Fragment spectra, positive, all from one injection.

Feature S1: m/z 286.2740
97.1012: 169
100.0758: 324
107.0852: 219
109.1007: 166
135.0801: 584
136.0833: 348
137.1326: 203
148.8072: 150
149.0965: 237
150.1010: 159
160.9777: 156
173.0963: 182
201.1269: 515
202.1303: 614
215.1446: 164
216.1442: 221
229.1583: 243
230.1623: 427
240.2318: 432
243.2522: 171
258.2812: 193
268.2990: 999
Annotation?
The ion is C17H36NO2+. This scan alone may not settle the call. Eluted at 26.3 min.

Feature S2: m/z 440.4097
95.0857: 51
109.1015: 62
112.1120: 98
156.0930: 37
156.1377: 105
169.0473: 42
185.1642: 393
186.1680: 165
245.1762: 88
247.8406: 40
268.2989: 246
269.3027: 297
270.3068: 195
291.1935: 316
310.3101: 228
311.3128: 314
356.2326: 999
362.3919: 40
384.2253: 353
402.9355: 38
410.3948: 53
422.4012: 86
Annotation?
Ion formula probably C27H54NO3+. Eluted at 26.3 min.

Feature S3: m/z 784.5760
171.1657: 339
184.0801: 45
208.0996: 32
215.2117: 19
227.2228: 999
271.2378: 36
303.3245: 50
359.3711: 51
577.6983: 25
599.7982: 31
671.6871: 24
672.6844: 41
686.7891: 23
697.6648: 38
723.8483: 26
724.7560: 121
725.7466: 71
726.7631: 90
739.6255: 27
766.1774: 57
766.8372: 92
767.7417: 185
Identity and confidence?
The ion is C40H82NO13+. Class: Glycerolipids. This scan alone may not settle the call. Confidence 0.98. Eluted at 26.4 min.
Fragment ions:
184.0801 C5H14NO6+

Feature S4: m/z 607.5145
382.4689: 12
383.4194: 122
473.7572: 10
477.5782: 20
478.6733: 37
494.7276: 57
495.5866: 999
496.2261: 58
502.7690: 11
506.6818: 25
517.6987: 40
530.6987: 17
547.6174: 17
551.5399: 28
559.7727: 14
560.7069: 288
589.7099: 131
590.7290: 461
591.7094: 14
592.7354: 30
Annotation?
Reads as inorganic or metal-containing ion. Confidence 0.80. Eluted at 26.4 min.

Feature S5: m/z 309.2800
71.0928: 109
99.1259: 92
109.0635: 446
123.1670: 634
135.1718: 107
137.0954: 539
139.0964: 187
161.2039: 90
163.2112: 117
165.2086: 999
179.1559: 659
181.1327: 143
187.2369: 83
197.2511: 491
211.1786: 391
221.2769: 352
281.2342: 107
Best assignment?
The ion is C20H37O2+. This scan alone may not settle the call. Much of the strong signal is not assigned to this ion. Eluted at 26.5 min.

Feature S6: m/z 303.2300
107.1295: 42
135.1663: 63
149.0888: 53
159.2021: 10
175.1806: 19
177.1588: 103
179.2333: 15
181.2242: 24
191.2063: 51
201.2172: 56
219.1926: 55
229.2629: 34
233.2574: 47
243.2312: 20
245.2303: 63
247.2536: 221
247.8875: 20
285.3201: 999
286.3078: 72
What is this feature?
The ion is C20H31O2+. This scan alone may not settle the call. Much of the strong signal is not assigned to this ion. Eluted at 26.5 min.

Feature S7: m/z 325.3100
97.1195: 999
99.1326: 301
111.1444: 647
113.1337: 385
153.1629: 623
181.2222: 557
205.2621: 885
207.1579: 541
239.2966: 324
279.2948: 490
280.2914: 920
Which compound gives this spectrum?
The ion is C21H41O2+. This scan alone may not settle the call. Eluted at 26.5 min.

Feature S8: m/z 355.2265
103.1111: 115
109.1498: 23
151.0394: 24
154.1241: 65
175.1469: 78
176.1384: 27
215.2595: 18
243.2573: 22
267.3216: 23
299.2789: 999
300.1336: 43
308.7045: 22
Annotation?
Ion formula probably C23H31O3+. This scan alone may not settle the call. Much of the strong signal is not assigned to this ion. Eluted at 26.7 min.

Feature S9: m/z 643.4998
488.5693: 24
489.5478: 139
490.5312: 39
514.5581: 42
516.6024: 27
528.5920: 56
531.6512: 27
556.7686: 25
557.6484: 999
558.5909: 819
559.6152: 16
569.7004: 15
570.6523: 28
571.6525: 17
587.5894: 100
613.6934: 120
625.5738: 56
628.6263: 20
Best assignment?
Reads as inorganic or metal-containing ion. This scan alone may not settle the call. Confidence 0.78. Eluted at 27.0 min.

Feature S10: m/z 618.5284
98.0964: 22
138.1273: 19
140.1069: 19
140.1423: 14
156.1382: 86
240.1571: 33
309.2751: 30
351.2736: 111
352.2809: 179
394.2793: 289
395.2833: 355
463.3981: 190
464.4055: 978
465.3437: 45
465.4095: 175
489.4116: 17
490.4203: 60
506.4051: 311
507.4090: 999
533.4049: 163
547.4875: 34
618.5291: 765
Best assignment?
Reads as inorganic or metal-containing ion. This scan alone may not settle the call. Confidence 0.78. Eluted at 27.1 min.

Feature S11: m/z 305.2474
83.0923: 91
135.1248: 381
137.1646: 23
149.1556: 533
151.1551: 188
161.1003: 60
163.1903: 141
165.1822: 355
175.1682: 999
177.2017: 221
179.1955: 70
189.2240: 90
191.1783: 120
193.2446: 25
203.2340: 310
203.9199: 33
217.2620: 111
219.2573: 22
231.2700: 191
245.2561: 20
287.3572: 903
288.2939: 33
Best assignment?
The ion is C20H33O2+. This scan alone may not settle the call. Much of the strong signal is not assigned to this ion. Eluted at 27.1 min.

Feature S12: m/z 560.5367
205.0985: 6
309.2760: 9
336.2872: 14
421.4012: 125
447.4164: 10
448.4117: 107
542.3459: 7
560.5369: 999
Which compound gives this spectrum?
Tentative formulas, best first: C37H70NO2+ (score 0.76, explains 78%). Under C37H70NO2+: peaks explained: 448.4117 C29H54NO2+, 447.4164 C30H55O2+, 421.4012 C28H53O2+, 336.2872 C21H38NO2+. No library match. Eluted at 27.1 min.

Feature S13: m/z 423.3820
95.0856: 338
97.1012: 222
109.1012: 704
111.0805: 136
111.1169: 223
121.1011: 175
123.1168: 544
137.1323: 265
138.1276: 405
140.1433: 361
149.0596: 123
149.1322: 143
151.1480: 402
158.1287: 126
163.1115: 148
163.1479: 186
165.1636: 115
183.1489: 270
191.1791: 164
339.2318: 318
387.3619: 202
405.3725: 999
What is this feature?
Likely formula C27H50O3 ([M+H]+, ion C27H51O3+). Confidence 0.77. Eluted at 27.1 min.
Fragment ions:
405.3725 C27H49O2+
387.3619 C27H47O+
191.1791 C14H23+
165.1636 C12H21+
163.1479 C12H19+
163.1115 C11H15O+
151.1480 C11H19+
149.1322 C11H17+
137.1323 C10H17+
123.1168 C9H15+
121.1011 C9H13+
111.1169 C8H15+
111.0805 C7H11O+
109.1012 C8H13+
97.1012 C7H13+
95.0856 C7H11+

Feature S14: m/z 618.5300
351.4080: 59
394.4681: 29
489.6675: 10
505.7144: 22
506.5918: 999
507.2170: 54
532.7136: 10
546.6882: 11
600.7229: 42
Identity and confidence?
Reads as inorganic or metal-containing ion. This scan alone may not settle the call. Confidence 0.78. Eluted at 27.1 min.

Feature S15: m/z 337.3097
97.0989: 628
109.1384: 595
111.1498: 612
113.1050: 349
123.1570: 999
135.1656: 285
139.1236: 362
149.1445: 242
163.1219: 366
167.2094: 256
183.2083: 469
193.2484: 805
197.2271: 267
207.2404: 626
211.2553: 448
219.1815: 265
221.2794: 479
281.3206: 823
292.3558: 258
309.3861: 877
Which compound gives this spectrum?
The ion is C22H41O2+. This scan alone may not settle the call. Much of the strong signal is not assigned to this ion. Eluted at 27.2 min.

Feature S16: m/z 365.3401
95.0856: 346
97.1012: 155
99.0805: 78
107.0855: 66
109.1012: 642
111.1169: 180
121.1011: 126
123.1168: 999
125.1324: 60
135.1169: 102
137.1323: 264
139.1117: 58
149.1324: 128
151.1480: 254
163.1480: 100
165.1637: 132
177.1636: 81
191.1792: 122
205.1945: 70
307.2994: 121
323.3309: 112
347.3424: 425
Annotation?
Likely formula C24H44O2 ([M+H]+, ion C24H45O2+). Confidence 0.80. Eluted at 27.2 min.
Fragment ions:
323.3309 C22H43O+
307.2994 C21H39O+
205.1945 C15H25+
191.1792 C14H23+
177.1636 C13H21+
165.1637 C12H21+
163.1480 C12H19+
151.1480 C11H19+
149.1324 C11H17+
139.1117 C9H15O+
137.1323 C10H17+
135.1169 C10H15+
125.1324 C9H17+
123.1168 C9H15+
121.1011 C9H13+
111.1169 C8H15+
109.1012 C8H13+
107.0855 C8H11+
99.0805 C6H11O+
97.1012 C7H13+
95.0856 C7H11+

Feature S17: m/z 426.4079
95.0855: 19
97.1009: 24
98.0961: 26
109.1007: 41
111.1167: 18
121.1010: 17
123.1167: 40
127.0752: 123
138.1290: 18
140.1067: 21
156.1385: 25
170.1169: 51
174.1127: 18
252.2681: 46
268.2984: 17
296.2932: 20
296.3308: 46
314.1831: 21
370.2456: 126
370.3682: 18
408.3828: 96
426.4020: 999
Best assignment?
By mass alone: 123.1167 C9H15+, 121.1010 C9H13+, 111.1167 C8H15+, 98.0961 C6H12N+, 97.1009 C7H13+, 95.0855 C7H11+. Formula: undetermined. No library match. Eluted at 27.2 min.

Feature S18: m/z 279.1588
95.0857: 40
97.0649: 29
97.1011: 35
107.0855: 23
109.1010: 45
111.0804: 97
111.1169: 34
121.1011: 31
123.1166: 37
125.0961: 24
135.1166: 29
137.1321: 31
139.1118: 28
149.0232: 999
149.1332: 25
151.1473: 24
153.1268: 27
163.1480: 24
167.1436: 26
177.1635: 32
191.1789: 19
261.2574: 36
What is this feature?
Likely formula C16H22O4 ([M+H]+, ion C16H23O4+). Class: Benzene and substituted derivatives. Confidence 1.00. Eluted at 27.3 min.
Fragment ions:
149.0232 C8H5O3+
111.0804 C7H11O+
109.1010 C8H13+
95.0857 C7H11+
Structure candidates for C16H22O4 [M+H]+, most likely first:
Dibutyl phthalate, CCCCOC(=O)c1ccccc1C(=O)OCCCC 0.17
Diisobutyl phthalate, CC(C)COC(=O)c1ccccc1C(=O)OCC(C)C 0.10
Octyl hydrogen phthalate, CCCCCCCCOC(=O)c1ccccc1C(=O)O 0.10
MEHP, CCCCC(CC)COC(=O)c1ccccc1C(=O)O 0.06
not listed 0.57

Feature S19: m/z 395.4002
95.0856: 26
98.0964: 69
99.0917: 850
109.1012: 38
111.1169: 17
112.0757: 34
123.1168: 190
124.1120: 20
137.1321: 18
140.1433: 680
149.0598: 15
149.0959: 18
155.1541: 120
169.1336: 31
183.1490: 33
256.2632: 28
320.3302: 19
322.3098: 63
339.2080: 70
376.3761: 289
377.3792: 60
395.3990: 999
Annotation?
Ion formula probably C25H51N2O+. Confidence 0.78. Eluted at 27.3 min.
Fragment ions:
395.3990 C25H51N2O+ precursor
322.3098 C21H40NO+
155.1541 C9H19N2+
140.1433 C9H18N+
123.1168 C9H15+
112.0757 C6H10NO+
109.1012 C8H13+
99.0917 C5H11N2+
98.0964 C6H12N+

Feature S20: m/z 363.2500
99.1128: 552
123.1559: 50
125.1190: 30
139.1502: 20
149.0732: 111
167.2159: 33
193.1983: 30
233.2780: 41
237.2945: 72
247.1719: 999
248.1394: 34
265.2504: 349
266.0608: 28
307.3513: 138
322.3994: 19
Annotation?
The ion is C22H35O4+. This scan alone may not settle the call. Much of the strong signal is not assigned to this ion. Eluted at 27.3 min.

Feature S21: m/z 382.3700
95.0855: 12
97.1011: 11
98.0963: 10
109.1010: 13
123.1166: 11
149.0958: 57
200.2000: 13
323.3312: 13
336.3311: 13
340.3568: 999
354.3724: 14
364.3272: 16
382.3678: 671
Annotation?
Ion formula probably C24H48NO2+. Confidence 0.58. Eluted at 27.4 min.
Fragment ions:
382.3678 C24H48NO2+ precursor
340.3568 C22H46NO+
149.0958 C10H13O+
Structure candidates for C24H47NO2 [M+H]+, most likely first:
CCCCCCCCCCCCCCCCCCCCCC(=O)NC(C)=O (in silico) 0.15
not listed 0.85

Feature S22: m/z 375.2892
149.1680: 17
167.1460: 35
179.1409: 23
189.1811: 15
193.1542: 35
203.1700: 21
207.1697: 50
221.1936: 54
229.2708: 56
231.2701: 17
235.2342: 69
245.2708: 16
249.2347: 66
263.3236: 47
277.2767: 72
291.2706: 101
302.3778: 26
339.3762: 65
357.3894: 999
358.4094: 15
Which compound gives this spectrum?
Ion formula probably C24H39O3+. This scan alone may not settle the call. Much of the strong signal is not assigned to this ion. Eluted at 27.4 min.

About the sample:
Organism: Homo sapiens
Mass spectrometer: LTQ Orbitrap Velos
Material: primary human airway epithelial cells
Time: 36 h
Method: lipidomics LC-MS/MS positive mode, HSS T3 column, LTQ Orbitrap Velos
Treatment: mock infection
Title: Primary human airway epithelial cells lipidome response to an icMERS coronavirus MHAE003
